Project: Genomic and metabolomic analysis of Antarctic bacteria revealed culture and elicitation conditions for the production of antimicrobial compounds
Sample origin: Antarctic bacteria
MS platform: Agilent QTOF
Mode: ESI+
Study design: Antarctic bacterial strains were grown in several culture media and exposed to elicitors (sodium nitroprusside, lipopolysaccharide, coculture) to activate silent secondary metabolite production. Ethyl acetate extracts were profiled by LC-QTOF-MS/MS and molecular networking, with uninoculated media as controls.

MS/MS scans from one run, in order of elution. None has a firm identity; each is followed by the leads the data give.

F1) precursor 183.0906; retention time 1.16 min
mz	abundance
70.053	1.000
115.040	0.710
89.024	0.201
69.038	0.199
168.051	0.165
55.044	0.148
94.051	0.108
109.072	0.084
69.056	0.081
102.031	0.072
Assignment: Tentatively Harman, Cc1nccc2c1[nH]c1ccccc12 (C12H10N2, [M+H]+). This scan alone may not settle the call. Estimated probability 0.53.
Chance of each structure for C12H10N2 [M+H]+: Harman, Cc1nccc2c1[nH]c1ccccc12, p=53% | Marinoquinoline J, Cn1cc2nccc-2c2ccccc21, p=8% | Marinoquinoline A, Cc1nc2ccccc2c2cc[nH]c12, p=6% | Cc1[nH]ccc2c3ccccc3nc1-2 (in silico), p=3% | none of these, p=30%

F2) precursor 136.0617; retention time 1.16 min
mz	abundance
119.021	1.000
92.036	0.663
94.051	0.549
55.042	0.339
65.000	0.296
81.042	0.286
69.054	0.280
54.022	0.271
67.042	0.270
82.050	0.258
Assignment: Best ion formula, uncertain: C5H6N5+. Some main peaks are unassigned, so the spectrum may be mixed.

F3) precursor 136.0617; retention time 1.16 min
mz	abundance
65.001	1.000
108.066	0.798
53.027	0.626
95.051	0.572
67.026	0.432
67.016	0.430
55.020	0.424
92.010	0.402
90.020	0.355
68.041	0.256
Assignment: Best ion formula, uncertain: C5H6N5+. Some main peaks are unassigned, so the spectrum may be mixed.

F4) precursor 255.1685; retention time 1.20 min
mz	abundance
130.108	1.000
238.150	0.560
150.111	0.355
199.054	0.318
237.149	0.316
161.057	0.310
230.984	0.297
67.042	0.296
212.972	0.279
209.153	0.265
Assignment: Composition C13H23N2O3+; not identified further. This scan alone may not settle the call.

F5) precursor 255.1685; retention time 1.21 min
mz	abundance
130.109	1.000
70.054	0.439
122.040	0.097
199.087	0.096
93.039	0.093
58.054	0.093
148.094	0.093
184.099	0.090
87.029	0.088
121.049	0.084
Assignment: Ion C13H23N2O3+, likely [M+H]+ of C13H22N2O3; structure open. Likely class: Carboxylic acids and derivatives. This scan alone may not settle the call. Estimated probability 0.72.

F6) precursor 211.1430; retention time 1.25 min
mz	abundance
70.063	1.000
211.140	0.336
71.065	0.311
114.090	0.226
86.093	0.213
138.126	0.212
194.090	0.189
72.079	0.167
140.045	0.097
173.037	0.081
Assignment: Fragment formulas: 138.126 C9H16N+, 114.090 C6H12NO+, 72.079 C4H10N+. [M+H]+ of C11H18N2O2; a weak lead is Cyclo(proline-leucine), CC(C)CC1NC(=O)C2CCCN2C1=O or something close to it. Some main peaks are unassigned, so the spectrum may be mixed.

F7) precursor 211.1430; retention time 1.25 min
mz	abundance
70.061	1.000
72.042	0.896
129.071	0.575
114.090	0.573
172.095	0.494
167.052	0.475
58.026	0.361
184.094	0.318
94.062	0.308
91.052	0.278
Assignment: Composition C11H19N2O2+; not identified further. Some main peaks are unassigned, so the spectrum may be mixed.

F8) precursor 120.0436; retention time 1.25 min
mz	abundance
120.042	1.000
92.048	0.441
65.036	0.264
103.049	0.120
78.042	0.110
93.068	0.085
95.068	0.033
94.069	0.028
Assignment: Precursor loses CO to 92.048.

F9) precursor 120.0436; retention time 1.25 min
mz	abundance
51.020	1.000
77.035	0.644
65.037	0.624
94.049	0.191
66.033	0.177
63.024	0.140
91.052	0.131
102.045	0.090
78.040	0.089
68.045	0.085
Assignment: Composition C7H6NO+; not identified further. This scan alone may not settle the call. Some main peaks are unassigned, so the spectrum may be mixed.

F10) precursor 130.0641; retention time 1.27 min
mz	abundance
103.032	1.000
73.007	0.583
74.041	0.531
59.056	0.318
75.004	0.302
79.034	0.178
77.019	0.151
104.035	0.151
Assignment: Best ion formula, uncertain: C9H8N+. This scan alone may not settle the call.

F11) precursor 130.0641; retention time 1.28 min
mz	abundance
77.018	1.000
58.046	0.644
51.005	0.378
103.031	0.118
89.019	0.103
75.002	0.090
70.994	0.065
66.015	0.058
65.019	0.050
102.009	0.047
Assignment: Composition C9H8N+; not identified further. This scan alone may not settle the call. Some main peaks are unassigned, so the spectrum may be mixed.

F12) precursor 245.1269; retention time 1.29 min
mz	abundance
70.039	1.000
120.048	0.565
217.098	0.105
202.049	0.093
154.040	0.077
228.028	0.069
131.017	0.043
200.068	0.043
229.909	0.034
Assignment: Best ion formula, uncertain: C14H17N2O2+. This scan alone may not settle the call.

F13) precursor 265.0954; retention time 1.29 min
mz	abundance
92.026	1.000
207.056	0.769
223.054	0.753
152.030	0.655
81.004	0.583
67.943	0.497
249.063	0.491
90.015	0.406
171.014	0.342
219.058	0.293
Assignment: Best ion formula, uncertain: C16H13N2O2+. This scan alone may not settle the call.

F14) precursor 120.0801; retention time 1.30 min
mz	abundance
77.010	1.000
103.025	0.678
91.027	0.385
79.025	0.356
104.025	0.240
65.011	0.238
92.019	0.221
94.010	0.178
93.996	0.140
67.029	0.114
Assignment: Best ion formula, uncertain: C8H10N+. This scan alone may not settle the call. Some main peaks are unassigned, so the spectrum may be mixed.

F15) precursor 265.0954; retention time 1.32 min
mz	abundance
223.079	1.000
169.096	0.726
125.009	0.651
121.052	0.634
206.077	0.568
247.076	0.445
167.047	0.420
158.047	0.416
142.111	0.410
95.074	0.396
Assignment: Best ion formula, uncertain: C16H13N2O2+. This scan alone may not settle the call.

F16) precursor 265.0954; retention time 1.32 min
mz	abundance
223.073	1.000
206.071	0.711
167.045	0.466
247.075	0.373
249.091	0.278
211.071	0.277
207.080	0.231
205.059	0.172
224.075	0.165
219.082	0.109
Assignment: Ion C16H13N2O2+, likely [M+H]+ of C16H12N2O2; structure open. This scan alone may not settle the call. Estimated probability 0.77.
Chance of each structure for C16H12N2O2 [M+H]+: Perlolyrine, OCc1ccc(-c2nccc3c2[nH]c2ccccc23)o1, p=34% | OCc1ccc(-c2nccc3[nH]c4ccccc4c23)o1, p=7% | [2-(9H-pyrido[3,4-b]indol-1-yl)furan-3-yl]methanol, OCc1ccoc1-c1nccc2c1[nH]c1ccccc12, p=5% | none of these, p=54%

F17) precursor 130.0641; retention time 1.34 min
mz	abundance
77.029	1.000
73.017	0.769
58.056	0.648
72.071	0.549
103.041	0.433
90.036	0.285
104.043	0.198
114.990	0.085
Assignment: Composition C9H8N+; not identified further. This scan alone may not settle the call.

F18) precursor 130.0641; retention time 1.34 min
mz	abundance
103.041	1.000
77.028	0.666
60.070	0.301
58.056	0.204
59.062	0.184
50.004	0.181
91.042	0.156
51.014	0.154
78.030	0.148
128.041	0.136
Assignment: Composition C9H8N+; not identified further. This scan alone may not settle the call.

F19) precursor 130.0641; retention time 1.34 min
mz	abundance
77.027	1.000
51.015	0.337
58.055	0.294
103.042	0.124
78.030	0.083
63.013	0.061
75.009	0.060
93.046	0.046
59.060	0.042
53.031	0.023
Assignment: Ion C9H8N+, likely [M+H]+ of C9H7N; structure open. This scan alone may not settle the call. Estimated probability 0.90.
Chance of each structure for C9H7N [M+H]+: Quinoline, c1ccc2ncccc2c1, p=28% | Isoquinoline, c1ccc2cnccc2c1, p=5% | none of these, p=67%

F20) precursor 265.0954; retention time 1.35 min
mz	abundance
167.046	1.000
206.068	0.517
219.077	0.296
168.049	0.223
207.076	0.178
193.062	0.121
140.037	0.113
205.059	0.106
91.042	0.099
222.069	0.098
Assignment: Best ion formula, uncertain: C16H13N2O2+. This scan alone may not settle the call. Some main peaks are unassigned, so the spectrum may be mixed.

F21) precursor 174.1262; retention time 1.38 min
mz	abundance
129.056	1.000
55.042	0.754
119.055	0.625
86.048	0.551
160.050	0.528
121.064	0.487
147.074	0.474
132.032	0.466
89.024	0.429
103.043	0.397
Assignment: Best ion formula, uncertain: C12H16N+. This scan alone may not settle the call. Some main peaks are unassigned, so the spectrum may be mixed.

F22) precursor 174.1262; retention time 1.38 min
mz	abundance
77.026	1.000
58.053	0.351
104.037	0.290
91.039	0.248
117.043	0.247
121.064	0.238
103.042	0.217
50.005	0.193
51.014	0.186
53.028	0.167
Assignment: Best ion formula, uncertain: C12H16N+. This scan alone may not settle the call. Some main peaks are unassigned, so the spectrum may be mixed.

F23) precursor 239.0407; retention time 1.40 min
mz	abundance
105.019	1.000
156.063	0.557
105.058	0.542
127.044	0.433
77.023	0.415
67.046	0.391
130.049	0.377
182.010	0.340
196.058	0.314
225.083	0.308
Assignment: Fragments with one fitting formula: 77.023 C2H5O3+.

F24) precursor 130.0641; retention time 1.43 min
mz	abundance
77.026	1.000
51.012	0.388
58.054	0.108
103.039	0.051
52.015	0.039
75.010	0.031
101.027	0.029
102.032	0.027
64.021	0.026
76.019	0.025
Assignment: Ion C9H8N+, likely [M+H]+ of C9H7N; structure open. This scan alone may not settle the call. Estimated probability 0.90.
Chance of each structure for C9H7N [M+H]+: Quinoline, c1ccc2ncccc2c1, p=28% | Isoquinoline, c1ccc2cnccc2c1, p=5% | none of these, p=67%

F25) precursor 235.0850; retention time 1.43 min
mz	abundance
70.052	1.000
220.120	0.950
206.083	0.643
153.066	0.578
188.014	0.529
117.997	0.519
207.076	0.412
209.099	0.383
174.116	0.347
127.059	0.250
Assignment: Composition C15H11N2O+; not identified further. This scan alone may not settle the call.

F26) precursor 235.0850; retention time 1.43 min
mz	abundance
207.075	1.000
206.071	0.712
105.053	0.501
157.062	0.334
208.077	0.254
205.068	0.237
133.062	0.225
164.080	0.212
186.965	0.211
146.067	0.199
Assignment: Composition C15H11N2O+; not identified further. This scan alone may not settle the call.

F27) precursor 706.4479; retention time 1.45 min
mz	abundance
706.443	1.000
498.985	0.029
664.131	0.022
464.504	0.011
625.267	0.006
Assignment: Best ion formula, uncertain: C39H64NO10+. This scan alone may not settle the call.

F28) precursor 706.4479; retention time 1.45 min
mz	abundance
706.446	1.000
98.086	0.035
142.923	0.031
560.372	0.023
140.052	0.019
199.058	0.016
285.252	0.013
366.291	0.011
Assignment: Best ion formula, uncertain: C39H64NO10+. This scan alone may not settle the call.

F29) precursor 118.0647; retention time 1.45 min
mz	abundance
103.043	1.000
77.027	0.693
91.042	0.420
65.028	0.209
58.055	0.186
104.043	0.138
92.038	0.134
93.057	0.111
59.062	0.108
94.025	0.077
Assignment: Composition C8H8N+; not identified further. This scan alone may not settle the call. Estimated probability 0.91.

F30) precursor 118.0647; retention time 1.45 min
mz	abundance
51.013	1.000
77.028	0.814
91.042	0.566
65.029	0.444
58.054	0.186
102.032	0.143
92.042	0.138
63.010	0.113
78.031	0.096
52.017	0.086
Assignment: Best ion formula, uncertain: C8H8N+. Some main peaks are unassigned, so the spectrum may be mixed.

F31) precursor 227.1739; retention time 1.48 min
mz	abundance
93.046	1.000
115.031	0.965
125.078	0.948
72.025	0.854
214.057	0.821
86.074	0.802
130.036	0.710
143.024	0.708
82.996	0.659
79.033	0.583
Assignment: Best ion formula, uncertain: C12H23N2O2+. This scan alone may not settle the call. Some main peaks are unassigned, so the spectrum may be mixed.

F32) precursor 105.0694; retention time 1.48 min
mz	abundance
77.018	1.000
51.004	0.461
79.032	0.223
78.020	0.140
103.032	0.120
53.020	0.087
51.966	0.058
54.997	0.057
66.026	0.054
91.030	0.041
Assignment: Best ion formula, uncertain: C8H9+. This scan alone may not settle the call. Some main peaks are unassigned, so the spectrum may be mixed.

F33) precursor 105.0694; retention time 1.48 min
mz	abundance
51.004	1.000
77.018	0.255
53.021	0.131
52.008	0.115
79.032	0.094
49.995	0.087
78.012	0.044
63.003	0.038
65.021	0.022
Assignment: Composition C8H9+; not identified further. This scan alone may not settle the call. Some main peaks are unassigned, so the spectrum may be mixed.

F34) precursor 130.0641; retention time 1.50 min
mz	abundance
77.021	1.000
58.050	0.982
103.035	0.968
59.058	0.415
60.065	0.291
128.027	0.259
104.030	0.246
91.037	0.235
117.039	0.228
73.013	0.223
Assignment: Best ion formula, uncertain: C9H8N+. This scan alone may not settle the call. Some main peaks are unassigned, so the spectrum may be mixed.
